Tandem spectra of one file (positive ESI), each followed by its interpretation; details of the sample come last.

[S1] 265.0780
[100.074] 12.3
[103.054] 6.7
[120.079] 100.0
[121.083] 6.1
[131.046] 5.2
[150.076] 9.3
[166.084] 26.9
Formula candidates: C10H12F3N2O3+ 0.14; C8H17N4O2S2+ 0.08. Eluted at 0.5 min.

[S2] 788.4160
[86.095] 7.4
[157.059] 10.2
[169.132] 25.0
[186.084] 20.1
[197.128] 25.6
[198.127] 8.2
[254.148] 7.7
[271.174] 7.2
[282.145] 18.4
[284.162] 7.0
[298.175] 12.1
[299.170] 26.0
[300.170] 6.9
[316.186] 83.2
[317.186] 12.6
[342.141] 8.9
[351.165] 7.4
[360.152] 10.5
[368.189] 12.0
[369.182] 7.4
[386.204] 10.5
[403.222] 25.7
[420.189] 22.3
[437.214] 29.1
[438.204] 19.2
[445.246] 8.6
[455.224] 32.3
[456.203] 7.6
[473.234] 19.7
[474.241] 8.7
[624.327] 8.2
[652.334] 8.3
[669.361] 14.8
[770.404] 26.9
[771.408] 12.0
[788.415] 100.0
Losses from the precursor: H2O to 770.404. Small ions: 86.095 C5H12N+. Eluted at 2.8 min.

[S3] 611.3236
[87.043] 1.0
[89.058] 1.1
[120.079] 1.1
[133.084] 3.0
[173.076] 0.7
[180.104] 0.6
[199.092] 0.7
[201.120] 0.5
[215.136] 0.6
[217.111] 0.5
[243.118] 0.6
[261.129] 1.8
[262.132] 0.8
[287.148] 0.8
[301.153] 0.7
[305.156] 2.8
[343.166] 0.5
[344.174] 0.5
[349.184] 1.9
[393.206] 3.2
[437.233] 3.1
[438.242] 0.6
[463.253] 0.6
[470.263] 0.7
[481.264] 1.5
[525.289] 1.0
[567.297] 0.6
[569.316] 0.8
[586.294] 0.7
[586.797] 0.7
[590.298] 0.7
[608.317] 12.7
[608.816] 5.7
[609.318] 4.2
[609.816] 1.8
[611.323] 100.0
Small ions: 120.079 C8H10N+, 89.058 C4H9O2+, 87.043 C4H7O2+. Eluted at 3.7 min.

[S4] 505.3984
[84.082] 15.2
[95.085] 5.1 = C7H11+
[129.100] 32.3 = C6H13N2O+
[130.084] 45.8 = C6H12NO2+
[131.092] 4.5
[134.042] 4.4
[135.114] 6.2 = C10H15+
[147.111] 40.5 = C6H15N2O2+
[220.934] 4.1
[323.271] 4.6
[470.373] 4.2
[487.384] 19.7 = C30H51N2O3+
[488.394] 7.8
[503.314] 4.8
[503.383] 100.0
[505.397] 43.0 = C30H53N2O4+ (precursor)
Likely formula C30H52N2O4 ([M+H]+, ion C30H53N2O4+). Likely class: Steroids and steroid derivatives. Confidence 0.87. Eluted at 5.2 min.
Structure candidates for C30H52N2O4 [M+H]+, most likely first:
N-epsilon-Lithocholyllysine, CC(CCC(=O)NCCCCC(N)C(=O)O)C1CCC2C3CCC4CC(O)CCC4(C)C3CCC12C, p=9%
CC(CCC(=O)NC(CCCCN)C(=O)O)C1CCC2C3CCC4CC(O)CCC4(C)C3CCC12C (in silico), p=7%
CC(CCC(=O)NC(CCCCN)C(=O)O)C1CCC2C3C(O)CC4CCCCC4(C)C3CCC12C (in silico), p=4%
not listed, p=80%

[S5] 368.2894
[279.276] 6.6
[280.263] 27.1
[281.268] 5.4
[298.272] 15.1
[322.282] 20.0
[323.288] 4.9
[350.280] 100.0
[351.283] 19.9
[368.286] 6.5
Likely formula C20H37N3O3 ([M+H]+, ion C20H38N3O3+). Eluted at 5.3 min.

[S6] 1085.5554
[109.099] 4.6 = C8H13+
[127.040] 10.7
[135.115] 5.2 = C10H15+
[145.050] 33.5
[163.058] 15.3 = C6H11O5+
[175.146] 5.5 = C13H19+
[207.174] 7.2 = C14H23O+
[217.159] 4.7
[217.192] 8.8 = C16H25+
[229.192] 5.6 = C17H25+
[243.205] 5.7
[405.348] 21.8 = C30H45+
[406.355] 12.2
[423.361] 100.0 = C30H47O+
[424.366] 44.0
[425.376] 6.6 = C30H49O+
[567.397] 7.4
[581.383] 12.4
[599.393] 5.6
Tentatively CC1=C(O)C(=O)CC(OC2CC(C)(C)CC3C4=CCC5C6(C)CCC(OC7OC(C(=O)O)C(O)C(O)C7OC7OC(CO)C(O)C(O)C7OC7OC(CO)C(O)C(O)C7O)C(C)(CO)C6CCC5(C)C4(C)CCC23C)O1 or a related isomer (C54H84O22, [M+H]+). Confidence 0.67. Eluted at 5.5 min.
Structure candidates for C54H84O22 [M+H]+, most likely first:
CC1=C(O)C(=O)CC(OC2CC(C)(C)CC3C4=CCC5C6(C)CCC(OC7OC(C(=O)O)C(O)C(O)C7OC7OC(CO)C(O)C(O)C7OC7OC(CO)C(O)C(O)C7O)C(C)(CO)C6CCC5(C)C4(C)CCC23C)O1, p=67%
CC1=C(O)C(=O)CC(OC23CCC(C)(C)CC2C2=CCC4C5(C)CCC(OC6OC(C(=O)O)C(O)C(O)C6OC6OC(CO)C(O)C(O)C6OC6OC(CO)C(O)C(O)C6O)C(C)(CO)C5CCC4(C)C2(C)CC3C)O1, p=7%
not listed, p=26%

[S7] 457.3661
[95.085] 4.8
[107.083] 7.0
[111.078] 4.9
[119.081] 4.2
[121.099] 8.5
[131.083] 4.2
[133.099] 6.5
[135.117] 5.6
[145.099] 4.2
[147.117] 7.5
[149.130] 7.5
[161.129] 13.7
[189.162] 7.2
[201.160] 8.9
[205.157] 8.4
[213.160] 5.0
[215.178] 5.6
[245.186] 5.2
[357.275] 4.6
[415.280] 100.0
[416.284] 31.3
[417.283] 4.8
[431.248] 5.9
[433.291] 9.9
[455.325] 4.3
Ion formula C30H49O3+; adduct and structure open. This scan alone may not settle the call. Much of the strong signal is not assigned to this ion. Eluted at 5.9 min.

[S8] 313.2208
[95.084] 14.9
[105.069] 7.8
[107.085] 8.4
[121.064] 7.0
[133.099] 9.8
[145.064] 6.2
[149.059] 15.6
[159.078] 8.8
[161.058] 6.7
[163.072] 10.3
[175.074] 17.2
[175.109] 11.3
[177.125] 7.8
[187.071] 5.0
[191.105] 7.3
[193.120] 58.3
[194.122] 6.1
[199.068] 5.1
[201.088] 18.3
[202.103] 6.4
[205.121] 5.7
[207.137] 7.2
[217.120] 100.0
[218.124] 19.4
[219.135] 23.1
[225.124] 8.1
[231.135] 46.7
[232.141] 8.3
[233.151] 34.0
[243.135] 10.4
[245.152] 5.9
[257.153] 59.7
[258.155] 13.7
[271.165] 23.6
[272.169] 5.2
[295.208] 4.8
Small ions: 107.085 C8H11+, 105.069 C8H9+, 95.084 C7H11+. Eluted at 6.4 min.

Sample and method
Organism or sample type: Homo sapiens
Mass spectrometer: maXis
Preparation in this study: Feces extracted in 50% MeOH with sulfamethazine, diluted 10x, C18 reversed-phase UHPLC on a Bruker maXis Impact QTOF.
Treatment: no buffer
Material: feces
Method: C18 RP-UHPLC, Bruker maXis Impact
Clinical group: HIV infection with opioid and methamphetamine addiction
Extract: 50% methanol
Project: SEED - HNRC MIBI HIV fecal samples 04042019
Tags: CMI, SEED, HIV, fecal, Human
